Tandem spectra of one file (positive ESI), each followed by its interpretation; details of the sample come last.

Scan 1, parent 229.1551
strong (>30%): 229.1551 [precursor]
medium (5-30%): 70.0656 [C4H8N+ pyrrolinium (proline/pyrrolidine immonium)] 100.0759 [C5H10NO+] 142.0865 [C7H12NO2+ loss of C4H9NO]
weak (<5%): 58.0657 [C3H8N+] 60.0813 [C3H10N+ protonated trimethylamine] 83.0607 [C4H7N2+] 114.0551 [C5H8NO2+] 114.0916 [C6H12NO+] 124.0760 [C7H10NO+] 143.0902 170.0816 [C8H12NO3+ loss of C3H9N]
Which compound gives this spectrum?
Likely Tmap, CC(C(=O)N1CCCC1C(=O)[O-])[N+](C)(C)C (C11H21N2O3, [M]+). It comes off at 0.4 min.
Candidates for C11H20N2O3 [M]+, with the chance of each: Tmap, CC(C(=O)N1CCCC1C(=O)[O-])[N+](C)(C)C 70%; other 30%

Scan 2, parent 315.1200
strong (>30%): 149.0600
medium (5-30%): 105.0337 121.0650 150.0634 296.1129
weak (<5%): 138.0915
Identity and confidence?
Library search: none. Ranked ion formulas (unconfirmed): C13H19N2O7+, score 0.19. It comes off at 0.4 min.

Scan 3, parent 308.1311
strong (>30%): 86.0966 [C5H12N+] 244.1181 [C11H18NO5+ loss of CH2O2 + H2O] 262.1286 [C11H20NO6+ loss of CH2O2] 272.1122 [C12H18NO6+ loss of 2 H2O] 290.1224 [C12H20NO7+ loss of H2O] 308.1329 [precursor]
medium (5-30%): 85.0286 [C4H5O2+] 93.0701 [C7H9+] 97.0284 [C5H5O2+] 122.0272 125.0420 128.1072 [C7H14NO+] 169.1224 [C10H17O2+] 226.1077 [C11H16NO4+ loss of CH6O4] 244.1538 245.1217 273.1161 291.1267
What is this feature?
Likely formula C12H21NO8 ([M+H]+, ion C12H22NO8+). It comes off at 0.5 min.

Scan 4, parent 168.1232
strong (>30%): 84.9599 89.0599 [C4H9O2+ loss of C2H9NO2] 151.0967 [C6H15O4+ loss of NH3]
medium (5-30%): 102.9704 105.0337 107.0704 [C4H11O3+ loss of C2H7NO] 109.0286 133.0861 [C6H13O3+ loss of H2O + NH3] 141.0546 144.9976 149.1075 151.0864
weak (<5%): 90.0632 109.0762 120.9809 130.9819 150.0919 152.1001
What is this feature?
Tentatively Triethylene glycol, OCCOCCOCCO (C6H14O4, [M+NH4]+). It comes off at 0.5 min.
Candidates for C6H14O4 [M+NH4]+, with the chance of each: Triethylene glycol, OCCOCCOCCO 51%; 1-[1-(1-hydroxyethoxy)ethoxy]ethanol, CC(O)OC(C)OC(C)O 3%; other 46%

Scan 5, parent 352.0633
strong (>30%): 130.0500 [C5H8NO3+] 131.9937 148.0606 [C5H10NO4+] 190.0500 [C10H8NO3+] 307.0413 [C10H15N2O5S2+ loss of CH3NO]
medium (5-30%): 84.0446 [C4H6NO+] 102.0551 [C4H8NO2+] 121.0648 [C8H9O+] 132.1017 [C6H14NO2+] 138.0915 [C8H12NO+] 149.0207 [C4H9N2S2+] 159.9886 162.0549 [C9H8NO2+] 177.0153 205.0104 [C6H9N2O2S2+] 261.0365 [C9H13N2O3S2+ loss of C2H5NO3] 289.0307 [C10H13N2O4S2+ loss of CH5NO2] 308.0436
Best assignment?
Likely formula C11H17N3O6S2 ([M+H]+, ion C11H18N3O6S2+). A better scan would help confirm this. It comes off at 0.4 min.

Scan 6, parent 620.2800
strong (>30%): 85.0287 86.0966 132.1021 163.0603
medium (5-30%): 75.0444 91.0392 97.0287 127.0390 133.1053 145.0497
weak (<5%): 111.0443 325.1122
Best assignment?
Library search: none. No formula scored well. Low-mass fragments fit 91.0392 C3H7O3+, 86.0966 C5H12N+, 85.0287 C4H5O2+, 75.0444 C3H7O2+. Possible markers: 86.0966 (leucine or isoleucine immonium). It comes off at 0.4 min.

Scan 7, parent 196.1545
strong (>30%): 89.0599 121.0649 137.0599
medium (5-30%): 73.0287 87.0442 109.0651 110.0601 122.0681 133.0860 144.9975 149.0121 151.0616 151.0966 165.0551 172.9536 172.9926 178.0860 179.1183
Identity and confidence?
The ion is C8H22NO4+. A better scan would help confirm this. It comes off at 0.4 min.

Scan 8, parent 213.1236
strong (>30%): 70.0656 [C4H8N+] 213.1237 [precursor]
medium (5-30%): 113.9639 116.0708 [C5H10NO2+ loss of C5H7NO] 123.0555 [C6H7N2O+ loss of C4H10O2] 125.0712 [C6H9N2O+ loss of C4H8O2] 195.1131 [C10H15N2O2+ loss of H2O]
weak (<5%): 71.0689 131.9744 167.0818
What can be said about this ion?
Tentatively Pro-Pro, O=C(O)C1CCCN1C(=O)C1CCCN1 or a related isomer (C10H16N2O3, [M+H]+). It comes off at 0.4 min.
Candidates for C10H16N2O3 [M+H]+, with the chance of each: Pro-Pro, O=C(O)C1CCCN1C(=O)C1CCCN1 59%; other 41%

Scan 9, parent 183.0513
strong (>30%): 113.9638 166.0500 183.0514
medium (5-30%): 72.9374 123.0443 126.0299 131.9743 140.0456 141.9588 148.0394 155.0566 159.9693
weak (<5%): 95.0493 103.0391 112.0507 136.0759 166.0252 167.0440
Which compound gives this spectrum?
The ion is C6H7N4O3+. A better scan would help confirm this. It comes off at 0.4 min.

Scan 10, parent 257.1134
strong (>30%): 125.0711 [C6H9N2O+] 240.0869 [C11H14NO5+ loss of NH3] 257.1135 [precursor]
medium (5-30%): 108.0445 [C6H6NO+] 149.0236 [C8H5O3+] 241.0901
weak (<5%): 69.0338 82.0654 [C5H8N+] 85.0287 [C4H5O2+] 89.0599 [C4H9O2+] 97.0285 [C5H5O2+] 121.0649 [C8H9O+] 126.0556 [C6H8NO2+] 126.0749 192.0658 216.0547 234.0648 239.1374
Identity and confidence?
Tentatively 1-(beta-Ribofuranosyl)-1,4-dihydronicotinamide, NC(=O)C1=CN(C2OC(CO)C(O)C2O)C=CC1 (C11H16N2O5, [M+H]+). It comes off at 0.4 min.
Candidates for C11H16N2O5 [M+H]+, with the chance of each: 1-(beta-Ribofuranosyl)-1,4-dihydronicotinamide, NC(=O)C1=CN(C2OC(CO)C(O)C2O)C=CC1 57%; NC(=O)C1=CN(C2(O)COC(CO)C2O)C=CC1 3%; other 40%

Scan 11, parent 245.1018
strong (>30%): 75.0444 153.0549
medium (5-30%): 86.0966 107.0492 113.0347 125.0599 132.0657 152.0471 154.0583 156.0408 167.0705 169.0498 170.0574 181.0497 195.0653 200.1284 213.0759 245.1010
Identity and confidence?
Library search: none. No formula scored well. Losses from the precursor: CH4O to 213.0759. Low-mass fragments fit 86.0966 C5H12N+, 75.0444 C3H7O2+. Possible markers: 86.0966 (leucine or isoleucine immonium). It comes off at 0.5 min.

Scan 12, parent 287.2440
strong (>30%): 121.0650 [C8H9O+] 138.0916 [C8H12NO+] 151.0618
medium (5-30%): 100.0759 [C5H10NO+] 124.0396 [C6H6NO2+] 171.1496 [C9H19N2O+]
weak (<5%): 174.9918 287.2440 [precursor]
Annotation?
Tentatively N1,N12-Diacetylspermine, CC(=O)NCCCNCCCCNCCCNC(C)=O (C14H30N4O2, [M+H]+). A better scan would help confirm this. It comes off at 0.4 min.
Candidates for C14H30N4O2 [M+H]+, with the chance of each: N1,N12-Diacetylspermine, CC(=O)NCCCNCCCCNCCCNC(C)=O 61%; other 39%

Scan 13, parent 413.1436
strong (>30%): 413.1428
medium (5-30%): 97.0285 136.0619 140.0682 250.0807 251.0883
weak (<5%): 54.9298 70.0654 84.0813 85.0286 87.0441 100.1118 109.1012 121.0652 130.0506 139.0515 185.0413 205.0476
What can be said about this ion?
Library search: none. No formula scored well. Low-mass fragments fit 130.0506 C5H8NO3+, 109.1012 C8H13+, 100.1118 C6H14N+, 87.0441 C4H7O2+, 85.0286 C4H5O2+, 84.0813 C5H10N+, 70.0654 C4H8N+. It comes off at 0.5 min.

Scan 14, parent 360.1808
strong (>30%): 105.0336 [C7H5O+] 163.0756 [C10H11O2+]
medium (5-30%): 72.0812 85.0286 [C4H5O2+] 118.0863 121.0652 [C8H9O+] 145.0497 [C6H9O4+] 149.0601 [C9H9O2+] 164.0787
weak (<5%): 70.0656 86.0966 116.0704 127.0393 138.0914 140.0684 147.0765 187.1451
Identity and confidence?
Tentatively Di(propylene glycol) dibenzoate, CC(COCC(C)OC(=O)c1ccccc1)OC(=O)c1ccccc1 (C20H22O5, [M+NH4]+). It comes off at 0.5 min.
Candidates for C20H22O5 [M+NH4]+, with the chance of each: Di(propylene glycol) dibenzoate, CC(COCC(C)OC(=O)c1ccccc1)OC(=O)c1ccccc1 58%; 2-(2-benzoyloxypropoxy)propyl benzoate, CC(COC(=O)c1ccccc1)OCC(C)OC(=O)c1ccccc1 14%; 2-(1-benzoyloxypropan-2-yloxy)propyl benzoate, CC(COC(=O)c1ccccc1)OC(C)COC(=O)c1ccccc1 6%; 3-(3-benzoyloxypropoxy)propyl benzoate, O=C(OCCCOCCCOC(=O)c1ccccc1)c1ccccc1 4%; other 18%

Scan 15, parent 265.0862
strong (>30%): 70.0291 [C3H4NO+] 104.0529 [C4H10NS+] 122.0714 133.0319 [C5H9O2S+] 150.0585 [C5H12NO2S+] 171.0766 [C7H11N2O3+ loss of C2H6O2S] 200.1283 219.0802 [C8H15N2O3S+ loss of CH2O2] 228.1233 246.1337 265.0859 [precursor]
medium (5-30%): 56.0500 [C3H6N+] 74.0240 [C2H4NO2+] 86.0967 [C5H12N+] 88.0395 [C3H6NO2+] 154.0499 [C7H8NO3+] 218.1390 247.1370
What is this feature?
The ion is C9H17N2O5S+. It comes off at 0.4 min.

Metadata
Sample origin: Homo sapiens
Instrument: Q Exactive
Study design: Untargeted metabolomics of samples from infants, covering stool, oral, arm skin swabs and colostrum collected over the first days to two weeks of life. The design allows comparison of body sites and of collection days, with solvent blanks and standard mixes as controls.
Sample: time: day 6; method: C18 reverse phase, positive ESI, Q Exactive; extract: ethanol-water (9:1); material: feces
